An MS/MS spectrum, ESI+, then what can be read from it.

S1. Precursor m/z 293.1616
83.0501 (3), 93.0670 (3), 97.1009 (3), 105.0703 (2), 110.0328 (7), 119.0359 (7, C5H3N4+), 120.0399 (3), 121.0789 (3), 124.0281 (2), 124.0749 (4, C7H10NO+), 130.0870 (3), 137.0459 (100, C5H5N4O+), 138.0474 (7), 139.1152 (4), 141.0699 (5, C11H9+), 143.1049 (3), 147.1216 (3), 148.1160 (5), 151.1111 (5, C10H15O+), 153.0415 (4), 155.0451 (2), 166.0838 (3), 176.0621 (4), 179.1144 (3), 195.9928 (5), 203.0872 (3), 212.1199 (2), 229.0794 (4), 240.1476 (3), 241.1450 (3), 257.1899 (3), 275.2053 (4), 276.2022 (6), 291.1234 (4), 291.1593 (3), 293.1617 (64, C14H21N4O3+ (precursor))
Best ion formula, uncertain: C14H21N4O3+. RT = 3.0 min.
Chance of each structure for C14H20N4O3 [M+H]+: 0.14 CCC(C)Oc1ncnc2c1ncn2C1CCC(CO)O1; 0.04 [(2S,5R)-5-(6-butoxypurin-9-yl)oxolan-2-yl]methanol, CCCCOc1ncnc2c1ncn2C1CCC(CO)O1; 0.03 CC(C)(C)OCC1CCC(n2cnc3c(=O)[nH]cnc32)O1; 0.03 CC(C)COc1ncnc2c1ncn2C1CCC(CO)O1; 0.76 something else

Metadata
Species: Homo sapiens
Mass spectrometer: maXis
Extract: ethanol extraction
Material: stool
Recent antibiotic use: <1 month
Study: CMI - UVA Fecal Metabolomics 10.11.2018
MassIVE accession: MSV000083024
